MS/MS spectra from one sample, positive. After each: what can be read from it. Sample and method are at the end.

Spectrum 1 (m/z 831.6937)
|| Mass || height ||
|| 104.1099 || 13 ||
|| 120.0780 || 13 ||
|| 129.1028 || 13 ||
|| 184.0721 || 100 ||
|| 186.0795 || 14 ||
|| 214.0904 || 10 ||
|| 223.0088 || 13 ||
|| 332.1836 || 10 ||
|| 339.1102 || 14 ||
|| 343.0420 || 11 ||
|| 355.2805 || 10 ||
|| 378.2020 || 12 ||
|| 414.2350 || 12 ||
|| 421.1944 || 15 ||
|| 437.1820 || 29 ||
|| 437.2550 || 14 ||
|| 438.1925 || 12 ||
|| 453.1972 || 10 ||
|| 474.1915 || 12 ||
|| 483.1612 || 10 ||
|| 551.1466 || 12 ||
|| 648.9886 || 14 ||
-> Best ion formula, uncertain: C47H96N2O7P+. A better scan would help confirm this. RT = 375 s

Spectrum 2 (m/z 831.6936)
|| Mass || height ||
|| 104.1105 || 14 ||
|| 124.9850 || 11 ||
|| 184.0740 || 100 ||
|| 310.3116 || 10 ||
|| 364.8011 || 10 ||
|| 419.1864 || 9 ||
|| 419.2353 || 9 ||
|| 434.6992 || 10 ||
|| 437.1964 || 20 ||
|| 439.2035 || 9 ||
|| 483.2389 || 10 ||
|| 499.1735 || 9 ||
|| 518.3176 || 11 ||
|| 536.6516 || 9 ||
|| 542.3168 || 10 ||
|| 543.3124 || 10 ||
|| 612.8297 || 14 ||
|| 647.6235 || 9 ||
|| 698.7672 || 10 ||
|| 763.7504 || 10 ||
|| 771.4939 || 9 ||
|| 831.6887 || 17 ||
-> Likely the lipid SM 42:1;O3 (C47H95N2O7P, [M+H]+). RT = 391 s.
Fragment ions: 831.6887 C47H96N2O7P+ precursor | 310.3116 C20H40NO+

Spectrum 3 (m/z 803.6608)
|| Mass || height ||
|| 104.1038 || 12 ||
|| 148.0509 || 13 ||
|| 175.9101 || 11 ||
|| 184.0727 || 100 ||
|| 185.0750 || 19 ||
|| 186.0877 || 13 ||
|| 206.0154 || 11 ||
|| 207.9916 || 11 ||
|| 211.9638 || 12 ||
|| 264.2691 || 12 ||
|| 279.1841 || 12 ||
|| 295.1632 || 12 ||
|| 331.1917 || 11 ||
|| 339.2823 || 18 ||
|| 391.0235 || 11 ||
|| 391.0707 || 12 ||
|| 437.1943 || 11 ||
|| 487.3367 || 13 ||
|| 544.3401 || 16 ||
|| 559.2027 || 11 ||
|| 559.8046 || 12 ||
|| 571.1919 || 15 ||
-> Best ion formula, uncertain: C45H92N2O7P+. A better scan would help confirm this. RT = 394 s

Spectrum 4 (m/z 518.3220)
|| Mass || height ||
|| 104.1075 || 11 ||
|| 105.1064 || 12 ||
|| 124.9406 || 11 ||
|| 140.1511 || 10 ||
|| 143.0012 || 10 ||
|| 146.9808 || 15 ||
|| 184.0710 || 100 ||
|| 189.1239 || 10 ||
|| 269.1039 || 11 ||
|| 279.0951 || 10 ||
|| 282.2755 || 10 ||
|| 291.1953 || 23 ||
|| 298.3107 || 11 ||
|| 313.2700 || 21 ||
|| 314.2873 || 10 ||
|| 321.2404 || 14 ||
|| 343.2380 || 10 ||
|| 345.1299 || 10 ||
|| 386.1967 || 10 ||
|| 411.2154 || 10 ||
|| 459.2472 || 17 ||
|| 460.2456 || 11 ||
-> Best ion formula, uncertain: C24H50NNaO7P+. Class: Glycerophospholipids. RT = 402 s.
Fragment ions: 460.2456 C20H40NNaO7P+ (C4H10 lost) | 459.2472 C21H41NaO7P+ (C3H9N lost) | 321.2404 C18H34NaO3+ | 298.3107 C19H40NO+ | 279.0951 C9H21NaO6P+ | 146.9808 C2H5NaO4P+ | 104.1075 C5H14NO+

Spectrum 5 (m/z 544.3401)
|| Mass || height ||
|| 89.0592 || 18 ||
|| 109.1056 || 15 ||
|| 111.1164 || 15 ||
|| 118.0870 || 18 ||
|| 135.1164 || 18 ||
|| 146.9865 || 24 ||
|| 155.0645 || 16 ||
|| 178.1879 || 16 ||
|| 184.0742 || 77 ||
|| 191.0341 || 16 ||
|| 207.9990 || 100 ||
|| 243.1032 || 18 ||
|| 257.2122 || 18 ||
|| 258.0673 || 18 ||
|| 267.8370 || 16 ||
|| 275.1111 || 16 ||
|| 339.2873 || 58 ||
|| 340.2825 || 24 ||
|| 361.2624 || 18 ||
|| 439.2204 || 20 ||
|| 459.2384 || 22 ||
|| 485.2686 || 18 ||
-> Best ion formula, uncertain: C28H51NO7P+. RT = 403 s.
Fragment ions: 485.2686 C25H42O7P+ (C3H9N lost) | 459.2384 C22H38NO7P+• | 361.2624 C22H35NO3+• | 340.2825 C20H38NO3+ | 339.2873 C21H39O3+ | 257.2122 C15H29O3+ | 207.9990 C5H7NO6P+ | 191.0341 C10H7O4+ | 135.1164 C10H15+ | 118.0870 C5H12NO2+ | 111.1164 C8H15+

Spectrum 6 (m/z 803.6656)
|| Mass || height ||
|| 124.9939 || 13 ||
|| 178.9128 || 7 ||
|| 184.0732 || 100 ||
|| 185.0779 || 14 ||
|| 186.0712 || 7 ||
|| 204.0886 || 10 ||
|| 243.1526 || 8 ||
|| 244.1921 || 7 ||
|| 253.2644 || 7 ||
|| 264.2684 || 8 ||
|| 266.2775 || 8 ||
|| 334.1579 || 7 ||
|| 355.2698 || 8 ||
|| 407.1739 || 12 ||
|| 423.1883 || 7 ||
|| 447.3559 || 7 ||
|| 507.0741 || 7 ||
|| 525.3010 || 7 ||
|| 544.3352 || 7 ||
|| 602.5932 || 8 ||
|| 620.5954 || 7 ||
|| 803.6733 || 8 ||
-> Best ion formula, uncertain: C45H92N2O7P+. RT = 419 s.
Fragment ions: 620.5954 C40H78NO3+ | 355.2698 C16H40N2O4P+ | 264.2684 C18H34N+ | 253.2644 C16H33N2+ | 244.1921 C13H26NO3+

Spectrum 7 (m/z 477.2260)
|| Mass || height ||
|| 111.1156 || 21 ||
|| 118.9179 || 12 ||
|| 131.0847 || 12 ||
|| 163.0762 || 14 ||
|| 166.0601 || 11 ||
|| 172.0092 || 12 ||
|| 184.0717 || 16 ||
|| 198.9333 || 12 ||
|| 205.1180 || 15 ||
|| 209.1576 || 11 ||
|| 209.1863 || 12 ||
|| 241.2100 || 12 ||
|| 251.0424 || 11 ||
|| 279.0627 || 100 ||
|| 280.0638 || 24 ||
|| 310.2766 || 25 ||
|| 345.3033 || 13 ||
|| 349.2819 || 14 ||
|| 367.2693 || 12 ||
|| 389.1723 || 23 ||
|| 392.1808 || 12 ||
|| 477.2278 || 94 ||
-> Likely formula C27H34O6 ([M+Na]+, ion C27H34NaO6+). RT = 508 s.
Chance of each structure for C27H34O6 [M+Na]+: 38% CC(C)C(=O)OCC(C)(C)C(OC(=O)c1ccccc1C(=O)OCc1ccccc1)C(C)C | 7% CC(COC(=O)C(C)C)CC(C)(C)COC(=O)c1ccccc1C(=O)OCc1ccccc1 | 6% CCC(OC(=O)C(C)C)C(C)C(C)(C)OC(=O)c1ccccc1C(=O)OCc1ccccc1 | 3% CCC(OC(=O)c1ccccc1C(=O)OCc1ccccc1)C(C)C(C)(C)OC(=O)C(C)C | 46% something else
Fragment ions: 477.2278 C27H34NaO6+ precursor | 279.0627 C15H12NaO4+ | 209.1863 C12H26NaO+ | 163.0762 C10H11O2+ | 131.0847 C10H11+ | 111.1156 C8H15+

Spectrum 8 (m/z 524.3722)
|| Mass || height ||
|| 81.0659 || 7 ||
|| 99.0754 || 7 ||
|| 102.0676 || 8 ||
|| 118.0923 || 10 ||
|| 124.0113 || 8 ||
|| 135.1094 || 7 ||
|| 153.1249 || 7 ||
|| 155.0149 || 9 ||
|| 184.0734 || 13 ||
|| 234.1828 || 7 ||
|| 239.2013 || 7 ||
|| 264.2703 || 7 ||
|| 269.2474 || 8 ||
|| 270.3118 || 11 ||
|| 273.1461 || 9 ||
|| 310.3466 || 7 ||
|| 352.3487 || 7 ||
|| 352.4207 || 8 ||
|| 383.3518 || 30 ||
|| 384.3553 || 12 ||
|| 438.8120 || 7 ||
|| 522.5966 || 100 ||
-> Best ion formula, uncertain: C26H55NO7P+. RT = 509 s

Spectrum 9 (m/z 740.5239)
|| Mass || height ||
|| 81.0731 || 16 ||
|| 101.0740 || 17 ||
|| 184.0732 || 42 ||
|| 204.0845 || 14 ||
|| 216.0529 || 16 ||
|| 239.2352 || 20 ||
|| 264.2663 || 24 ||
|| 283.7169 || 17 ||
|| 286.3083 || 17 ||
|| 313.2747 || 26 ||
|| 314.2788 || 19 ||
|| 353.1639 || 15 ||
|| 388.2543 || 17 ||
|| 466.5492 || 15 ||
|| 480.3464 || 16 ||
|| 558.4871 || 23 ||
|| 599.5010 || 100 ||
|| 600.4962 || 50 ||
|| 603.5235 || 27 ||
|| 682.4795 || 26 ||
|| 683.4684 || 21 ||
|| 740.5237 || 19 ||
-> Best ion formula, uncertain: C41H75NO8P+. Class: Glycerophospholipids. RT = 510 s.
Fragment ions: 740.5237 C41H75NO8P+ precursor | 682.4795 C38H69NO7P+ (C3H6O lost) | 600.4962 C38H66NO4+ | 599.5010 C39H67O4+ | 558.4871 C36H64NO3+ | 480.3464 C24H51NO6P+ | 313.2747 C19H37O3+ | 286.3083 C18H40NO+ | 239.2352 C16H31O+ | 216.0529 C9H13O4P+•

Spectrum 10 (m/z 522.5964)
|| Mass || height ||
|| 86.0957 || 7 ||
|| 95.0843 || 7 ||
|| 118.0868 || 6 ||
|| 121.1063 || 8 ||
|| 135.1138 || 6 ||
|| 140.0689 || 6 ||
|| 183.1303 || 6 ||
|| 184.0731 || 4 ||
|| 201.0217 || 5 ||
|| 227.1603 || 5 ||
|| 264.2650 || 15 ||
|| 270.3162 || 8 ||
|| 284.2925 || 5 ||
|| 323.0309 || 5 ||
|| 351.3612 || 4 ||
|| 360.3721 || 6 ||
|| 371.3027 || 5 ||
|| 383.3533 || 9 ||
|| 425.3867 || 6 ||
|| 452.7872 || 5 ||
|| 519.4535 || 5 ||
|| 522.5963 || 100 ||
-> Fragments with one fitting formula: 118.0868 C5H12NO2+, 86.0957 C5H12N+. RT = 519 s

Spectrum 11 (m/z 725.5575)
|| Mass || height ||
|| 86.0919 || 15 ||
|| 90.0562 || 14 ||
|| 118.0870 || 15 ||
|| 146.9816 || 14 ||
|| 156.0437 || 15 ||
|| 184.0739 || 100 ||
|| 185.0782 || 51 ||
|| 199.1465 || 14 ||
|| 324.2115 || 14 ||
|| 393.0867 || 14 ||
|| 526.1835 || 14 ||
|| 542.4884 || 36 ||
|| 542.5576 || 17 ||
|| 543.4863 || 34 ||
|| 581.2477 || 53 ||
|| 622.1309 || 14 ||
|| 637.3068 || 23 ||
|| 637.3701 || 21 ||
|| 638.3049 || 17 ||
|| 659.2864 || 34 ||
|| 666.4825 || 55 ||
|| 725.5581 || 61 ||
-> Best ion formula, uncertain: C41H78N2O6P+. A better scan would help confirm this. RT = 526 s

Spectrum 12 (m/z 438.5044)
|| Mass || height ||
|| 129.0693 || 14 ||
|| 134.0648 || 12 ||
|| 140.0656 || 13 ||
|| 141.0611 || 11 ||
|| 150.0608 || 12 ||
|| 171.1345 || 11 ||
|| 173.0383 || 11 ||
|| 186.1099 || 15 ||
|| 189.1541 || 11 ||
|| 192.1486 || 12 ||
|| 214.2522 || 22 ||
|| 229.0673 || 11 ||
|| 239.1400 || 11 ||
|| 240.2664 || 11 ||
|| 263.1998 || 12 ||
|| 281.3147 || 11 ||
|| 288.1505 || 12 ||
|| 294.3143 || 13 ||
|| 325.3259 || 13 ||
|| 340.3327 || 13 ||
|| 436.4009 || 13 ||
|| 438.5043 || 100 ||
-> Best ion formula, uncertain: C30H64N+. Much of the strong signal is not assigned to this ion. RT = 530 s

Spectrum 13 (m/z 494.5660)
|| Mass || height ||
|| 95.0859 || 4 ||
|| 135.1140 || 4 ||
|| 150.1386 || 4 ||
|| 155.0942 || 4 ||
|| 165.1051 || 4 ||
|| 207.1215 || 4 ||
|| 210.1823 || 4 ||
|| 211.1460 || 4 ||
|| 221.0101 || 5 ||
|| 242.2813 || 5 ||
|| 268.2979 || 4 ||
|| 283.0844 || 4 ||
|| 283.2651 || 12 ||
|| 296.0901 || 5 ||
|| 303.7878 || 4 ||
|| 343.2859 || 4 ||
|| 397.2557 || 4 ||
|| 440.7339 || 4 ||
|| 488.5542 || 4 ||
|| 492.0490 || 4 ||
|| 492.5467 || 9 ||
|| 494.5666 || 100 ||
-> Best ion formula, uncertain: C34H72N+. RT = 541 s

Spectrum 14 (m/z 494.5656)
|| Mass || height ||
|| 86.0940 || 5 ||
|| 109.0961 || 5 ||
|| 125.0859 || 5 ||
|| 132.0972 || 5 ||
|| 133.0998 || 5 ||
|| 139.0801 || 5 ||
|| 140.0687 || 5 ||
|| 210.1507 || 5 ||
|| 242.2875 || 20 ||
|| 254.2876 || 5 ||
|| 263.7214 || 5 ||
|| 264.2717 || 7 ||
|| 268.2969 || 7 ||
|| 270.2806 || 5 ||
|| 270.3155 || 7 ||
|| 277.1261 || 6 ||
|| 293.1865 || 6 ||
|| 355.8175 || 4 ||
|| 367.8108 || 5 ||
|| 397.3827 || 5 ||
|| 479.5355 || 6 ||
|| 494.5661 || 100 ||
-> Best ion formula, uncertain: C34H72N+. RT = 543 s

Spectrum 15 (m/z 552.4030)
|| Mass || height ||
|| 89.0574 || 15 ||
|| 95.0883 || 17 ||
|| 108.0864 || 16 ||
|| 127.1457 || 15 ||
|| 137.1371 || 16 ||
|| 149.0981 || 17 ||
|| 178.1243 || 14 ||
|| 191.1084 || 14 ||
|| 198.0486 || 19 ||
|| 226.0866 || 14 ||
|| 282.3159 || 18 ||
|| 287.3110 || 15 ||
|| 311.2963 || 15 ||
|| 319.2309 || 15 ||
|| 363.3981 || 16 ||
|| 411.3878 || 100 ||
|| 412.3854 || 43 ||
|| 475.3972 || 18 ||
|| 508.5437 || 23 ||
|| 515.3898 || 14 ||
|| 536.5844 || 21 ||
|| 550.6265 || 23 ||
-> Best ion formula, uncertain: C28H59NO7P+. RT = 556 s

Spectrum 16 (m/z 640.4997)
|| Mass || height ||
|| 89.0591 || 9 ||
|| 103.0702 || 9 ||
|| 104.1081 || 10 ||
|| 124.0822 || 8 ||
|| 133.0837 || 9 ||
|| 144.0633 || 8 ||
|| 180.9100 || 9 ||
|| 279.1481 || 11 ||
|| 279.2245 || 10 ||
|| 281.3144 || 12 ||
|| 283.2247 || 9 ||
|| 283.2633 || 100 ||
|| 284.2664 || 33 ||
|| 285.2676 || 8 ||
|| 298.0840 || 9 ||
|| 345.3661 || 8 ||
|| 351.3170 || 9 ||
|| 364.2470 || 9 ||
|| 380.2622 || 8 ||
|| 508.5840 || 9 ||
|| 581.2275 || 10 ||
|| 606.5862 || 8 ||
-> Fragments with one fitting formula: 89.0591 C4H9O2+. RT = 567 s

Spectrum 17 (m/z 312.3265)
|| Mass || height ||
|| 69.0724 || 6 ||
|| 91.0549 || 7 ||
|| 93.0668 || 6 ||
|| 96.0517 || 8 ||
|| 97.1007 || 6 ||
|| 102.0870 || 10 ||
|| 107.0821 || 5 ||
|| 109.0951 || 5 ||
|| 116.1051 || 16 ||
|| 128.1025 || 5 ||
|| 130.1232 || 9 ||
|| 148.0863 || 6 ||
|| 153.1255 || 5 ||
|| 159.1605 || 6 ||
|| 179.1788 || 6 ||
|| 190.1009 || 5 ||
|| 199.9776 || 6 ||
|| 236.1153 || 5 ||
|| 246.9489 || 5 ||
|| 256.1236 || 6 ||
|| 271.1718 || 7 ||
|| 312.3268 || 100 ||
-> Fragments with one fitting formula: 130.1232 C7H16NO+, 97.1007 C7H13+, 91.0549 C7H7+. Commonly read as 91.0549 (benzyl or tropylium), though other structures fit. RT = 580 s

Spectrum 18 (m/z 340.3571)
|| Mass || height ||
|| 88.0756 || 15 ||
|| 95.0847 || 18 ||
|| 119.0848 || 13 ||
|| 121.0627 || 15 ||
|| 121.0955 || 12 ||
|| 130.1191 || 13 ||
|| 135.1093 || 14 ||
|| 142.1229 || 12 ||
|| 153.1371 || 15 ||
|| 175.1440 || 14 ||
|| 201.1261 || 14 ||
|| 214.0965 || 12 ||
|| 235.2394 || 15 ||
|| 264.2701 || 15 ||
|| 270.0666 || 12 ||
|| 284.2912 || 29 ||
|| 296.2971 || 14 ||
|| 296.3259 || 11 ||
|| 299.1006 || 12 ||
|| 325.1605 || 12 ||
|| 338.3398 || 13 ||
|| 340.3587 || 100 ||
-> Best ion formula, uncertain: C22H46NO+. The call may need more than this one scan. Much of the strong signal is not assigned to this ion. RT = 611 s

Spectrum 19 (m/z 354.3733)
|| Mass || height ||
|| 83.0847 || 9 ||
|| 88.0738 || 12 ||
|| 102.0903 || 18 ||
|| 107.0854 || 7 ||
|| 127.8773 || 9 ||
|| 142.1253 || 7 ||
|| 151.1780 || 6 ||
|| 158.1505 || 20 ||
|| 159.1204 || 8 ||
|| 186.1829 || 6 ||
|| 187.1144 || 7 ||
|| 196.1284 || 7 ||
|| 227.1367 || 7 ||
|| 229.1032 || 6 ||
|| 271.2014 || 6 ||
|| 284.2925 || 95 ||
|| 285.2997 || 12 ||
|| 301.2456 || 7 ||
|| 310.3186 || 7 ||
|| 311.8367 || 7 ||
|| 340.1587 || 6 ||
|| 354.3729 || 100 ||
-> Likely formula C23H47NO ([M+H]+, ion C23H48NO+). RT = 625 s.
Chance of each structure for C23H47NO [M+H]+: 6% amylamine-C18:0, CCCCCCCCCCCCCCCCCC(=O)NCCCCC | 5% N-(3-methylbutyl)octadecanamide, CCCCCCCCCCCCCCCCCC(=O)NCCC(C)C | 4% N-undecyldodecanamide, CCCCCCCCCCCNC(=O)CCCCCCCCCCC | 85% something else
Fragment ions: 354.3729 C23H48NO+ precursor | 284.2925 C18H38NO+ (C5H10 lost) | 107.0854 C8H11+ | 102.0903 C5H12NO+ | 83.0847 C6H11+

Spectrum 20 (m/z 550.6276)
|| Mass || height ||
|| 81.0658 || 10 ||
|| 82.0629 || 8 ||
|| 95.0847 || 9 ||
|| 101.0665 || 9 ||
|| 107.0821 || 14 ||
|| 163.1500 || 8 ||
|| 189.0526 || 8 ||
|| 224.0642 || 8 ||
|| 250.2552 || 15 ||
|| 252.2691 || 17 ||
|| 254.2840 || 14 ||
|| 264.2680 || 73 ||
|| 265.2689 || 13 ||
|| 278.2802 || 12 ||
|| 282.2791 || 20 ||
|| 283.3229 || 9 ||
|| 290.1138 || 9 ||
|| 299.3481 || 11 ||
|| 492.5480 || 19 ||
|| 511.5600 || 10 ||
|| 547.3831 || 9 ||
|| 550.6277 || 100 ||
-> Best ion formula, uncertain: C38H80N+. RT = 639 s

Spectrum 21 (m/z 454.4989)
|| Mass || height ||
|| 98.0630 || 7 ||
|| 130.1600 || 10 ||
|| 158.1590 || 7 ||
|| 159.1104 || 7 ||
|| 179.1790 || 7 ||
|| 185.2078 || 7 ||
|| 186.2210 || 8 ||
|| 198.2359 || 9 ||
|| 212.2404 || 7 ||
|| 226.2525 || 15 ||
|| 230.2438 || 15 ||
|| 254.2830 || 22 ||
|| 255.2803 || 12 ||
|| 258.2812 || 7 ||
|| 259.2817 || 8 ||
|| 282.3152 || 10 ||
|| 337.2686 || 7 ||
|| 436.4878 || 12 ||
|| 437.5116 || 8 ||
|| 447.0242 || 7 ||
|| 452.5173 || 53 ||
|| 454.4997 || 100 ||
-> Ion formula C30H64NO+; adduct and structure open. A better scan would help confirm this. RT = 642 s

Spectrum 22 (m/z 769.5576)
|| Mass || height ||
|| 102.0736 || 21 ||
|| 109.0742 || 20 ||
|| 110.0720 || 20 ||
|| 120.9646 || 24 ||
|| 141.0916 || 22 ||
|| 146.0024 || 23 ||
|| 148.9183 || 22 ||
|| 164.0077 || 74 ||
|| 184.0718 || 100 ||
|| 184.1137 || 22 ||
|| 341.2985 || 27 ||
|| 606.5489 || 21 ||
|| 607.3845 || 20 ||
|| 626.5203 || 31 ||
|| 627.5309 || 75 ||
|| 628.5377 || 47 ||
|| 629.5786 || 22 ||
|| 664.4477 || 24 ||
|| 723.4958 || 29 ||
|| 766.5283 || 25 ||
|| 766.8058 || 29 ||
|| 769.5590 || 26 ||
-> Losses from the precursor: C2H8NO4P to 628.5377. Fragments with one fitting formula: 141.0916 C8H13O2+. RT = 659 s

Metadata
Study organism: Pseudomonas aeruginosa group
Mass spectrometer: maXis
Material: sputum culture in artificial CF medium
Setting: pH 6
Project: WinCF pH Experiments
Accession: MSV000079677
